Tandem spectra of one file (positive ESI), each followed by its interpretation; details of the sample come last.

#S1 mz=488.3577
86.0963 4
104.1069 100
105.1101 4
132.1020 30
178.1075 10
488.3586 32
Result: Likely CCCCCCC=CCCCCCCCC(=O)OCC(O)COC(OCC[N+](C)(C)C)C(=O)[O-] or a close isomer (C26H49NO7, [M+H]+). Retention 16.2 min.
Ranked candidates for C26H49NO7 [M+H]+: 77% CCCCCCC=CCCCCCCCC(=O)OCC(O)COC(OCC[N+](C)(C)C)C(=O)[O-] | 23% none of these
Assigned peaks: 104.1069 = C5H14NO+ | 132.1020 = C6H14NO2+ | 178.1075 = C7H16NO4+ | 488.3586 = C26H50NO7+ precursor

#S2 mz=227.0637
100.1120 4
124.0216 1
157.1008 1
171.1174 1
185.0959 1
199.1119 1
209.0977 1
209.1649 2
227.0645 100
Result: Not annotated. Retention 16.0 min.

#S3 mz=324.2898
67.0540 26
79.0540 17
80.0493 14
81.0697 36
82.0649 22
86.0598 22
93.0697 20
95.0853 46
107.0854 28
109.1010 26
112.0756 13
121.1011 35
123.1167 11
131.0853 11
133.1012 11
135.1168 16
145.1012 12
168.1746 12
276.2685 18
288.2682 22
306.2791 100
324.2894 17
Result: A weak lead: SPB 20:3;O2, C20H37NO2, [M+H]+. Retention 15.8 min.
Assigned peaks: 67.0540 = C5H7+ | 79.0540 = C6H7+ | 80.0493 = C5H6N+ | 81.0697 = C6H9+ | 82.0649 = C5H8N+ | 86.0598 = C4H8NO+ | 93.0697 = C7H9+ | 95.0853 = C7H11+ | 107.0854 = C8H11+ | 109.1010 = C8H13+ | 112.0756 = C6H10NO+ | 121.1011 = C9H13+ | 123.1167 = C9H15+ | 131.0853 = C10H11+ loss of C10H27NO2 | 133.1012 = C10H13+ loss of C10H25NO2 | 135.1168 = C10H15+ loss of C10H23NO2 | 145.1012 = C11H13+ loss of C9H25NO2 | 168.1746 = C11H22N+ loss of C9H16O2 | 276.2685 = C19H34N+ loss of CH4O2 | 288.2682 = C20H34N+ loss of 2 H2O | 306.2791 = C20H36NO+ loss of H2O | 324.2894 = C20H38NO2+ precursor

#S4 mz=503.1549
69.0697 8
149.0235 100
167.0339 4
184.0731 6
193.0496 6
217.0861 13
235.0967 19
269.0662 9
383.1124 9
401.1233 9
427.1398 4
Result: Likely formula C25H26O11 ([M+H]+, ion C25H27O11+). Retention 15.1 min.
Assigned peaks: 69.0697 = C5H9+ | 149.0235 = C8H5O3+ | 193.0496 = C10H9O4+ | 217.0861 = C13H13O3+ | 235.0967 = C13H15O4+ | 269.0662 = C12H13O7+ | 383.1124 = C21H19O7+ loss of C4H8O4 | 401.1233 = C21H21O8+ loss of C4H6O3

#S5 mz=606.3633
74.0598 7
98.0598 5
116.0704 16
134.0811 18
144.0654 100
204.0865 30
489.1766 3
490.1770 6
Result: Ranked ion formulas (unconfirmed): C33H52NO9+ (score 0.71, explains 89%). Small ions: 144.0654 C6H10NO3+, 134.0811 C5H12NO3+, 116.0704 C5H10NO2+, 74.0598 C3H8NO+. Retention 17.2 min.

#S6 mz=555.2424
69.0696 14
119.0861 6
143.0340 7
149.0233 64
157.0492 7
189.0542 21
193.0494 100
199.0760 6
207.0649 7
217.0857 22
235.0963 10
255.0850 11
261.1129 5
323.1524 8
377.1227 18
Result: Likely formula C27H38O12 ([M+H]+, ion C27H39O12+). Retention 15.1 min.
Assigned peaks: 69.0696 = C5H9+ | 119.0861 = C9H11+ | 143.0340 = C6H7O4+ | 149.0233 = C8H5O3+ | 157.0492 = C7H9O4+ | 189.0542 = C11H9O3+ | 193.0494 = C10H9O4+ | 199.0760 = C13H11O2+ | 207.0649 = C11H11O4+ | 217.0857 = C13H13O3+ | 235.0963 = C13H15O4+ | 261.1129 = C15H17O4+ | 377.1227 = C19H21O8+ loss of C8H18O4

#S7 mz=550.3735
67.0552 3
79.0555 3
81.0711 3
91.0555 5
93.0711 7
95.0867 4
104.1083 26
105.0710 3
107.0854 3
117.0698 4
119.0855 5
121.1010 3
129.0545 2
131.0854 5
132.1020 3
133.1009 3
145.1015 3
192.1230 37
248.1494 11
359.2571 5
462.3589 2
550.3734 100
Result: Ion formula probably C31H52NO7+. Retention 16.3 min.
Assigned peaks: 107.0854 = C8H11+ | 117.0698 = C9H9+ | 119.0855 = C9H11+ | 121.1010 = C9H13+ | 129.0545 = C6H9O3+ | 131.0854 = C10H11+ | 132.1020 = C6H14NO2+ | 133.1009 = C10H13+ | 145.1015 = C11H13+ | 192.1230 = C8H18NO4+ | 248.1494 = C11H22NO5+ | 359.2571 = C23H35O3+ loss of C8H17NO4 | 462.3589 = C28H48NO4+ loss of C3H4O3 | 550.3734 = C31H52NO7+ precursor

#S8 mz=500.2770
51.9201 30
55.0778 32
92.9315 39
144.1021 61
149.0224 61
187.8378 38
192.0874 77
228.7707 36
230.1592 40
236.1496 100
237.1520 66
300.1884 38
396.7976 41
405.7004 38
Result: Ion formula probably C25H43NO7P+. A better scan would help confirm this. Retention 17.1 min.

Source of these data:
Source given for the study: environmental samples
MS platform: Q Exactive
Preparation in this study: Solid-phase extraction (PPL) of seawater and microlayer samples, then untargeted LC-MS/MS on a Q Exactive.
Material: total organic matter
Extract: solid-phase extraction (PPL)
Setting: seaspray mesocosm
Dataset: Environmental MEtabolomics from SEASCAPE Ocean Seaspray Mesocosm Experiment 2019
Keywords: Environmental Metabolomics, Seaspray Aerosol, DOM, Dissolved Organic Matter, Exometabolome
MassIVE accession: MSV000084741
